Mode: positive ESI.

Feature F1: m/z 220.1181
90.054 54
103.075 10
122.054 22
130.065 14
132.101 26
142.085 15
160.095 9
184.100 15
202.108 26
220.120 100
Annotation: [M+H]+ of C9H17NO5; best candidate, uncertain: pantothenic acid, CC(C)(CO)C(O)C(=O)NCCC(=O)O. Elutes at 0.6 min.
Peak assignments: 90.054 = C3H8NO2+; 103.075 = C5H11O2+; 130.065 = C9H8N+ loss of H10O5; 132.101 = C6H14NO2+ loss of C3H4O3; 142.085 = C7H12NO2+ loss of C2H6O3; 160.095 = C7H14NO3+ loss of C2H4O2; 202.108 = C9H16NO4+ loss of H2O; 220.120 = C9H18NO5+ (precursor)
Possible structures for C9H17NO5 [M+H]+ (probability): pantothenic acid, CC(C)(CO)C(O)C(=O)NCCC(=O)O (0.58); none of these (0.42)

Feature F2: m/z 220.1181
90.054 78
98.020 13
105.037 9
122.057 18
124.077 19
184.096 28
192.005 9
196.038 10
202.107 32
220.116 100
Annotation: [M+H]+ of C9H17NO5; best candidate, uncertain: pantothenic acid, CC(C)(CO)C(O)C(=O)NCCC(=O)O. Elutes at 0.6 min.
Peak assignments: 90.054 = C3H8NO2+; 124.077 = C7H10NO+ loss of C2H8O4; 184.096 = C9H14NO3+ loss of 2 H2O; 202.107 = C9H16NO4+ loss of H2O; 220.116 = C9H18NO5+ (precursor)
Possible structures for C9H17NO5 [M+H]+ (probability): pantothenic acid, CC(C)(CO)C(O)C(=O)NCCC(=O)O (0.58); 3-(3,6-dihydroxyhexanoylamino)propanoic acid, O=C(O)CCNC(=O)CC(O)CCCO (0.03); none of these (0.39)

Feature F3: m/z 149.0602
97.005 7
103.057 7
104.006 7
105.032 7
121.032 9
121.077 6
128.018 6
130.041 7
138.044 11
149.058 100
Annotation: Ion formula C9H9O2+; adduct and structure open. This scan alone may not settle the call. Elutes at 0.6 min.

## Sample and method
Organism: Homo sapiens
Instrument: impact
Sample metadata: clinical group: healthy; extract: ethanol-water (9:1); time: day 2; method: C18 reverse phase, ESI positive, Maxis Impact HD; material: feces
Title: Malawi Legume Study
Repository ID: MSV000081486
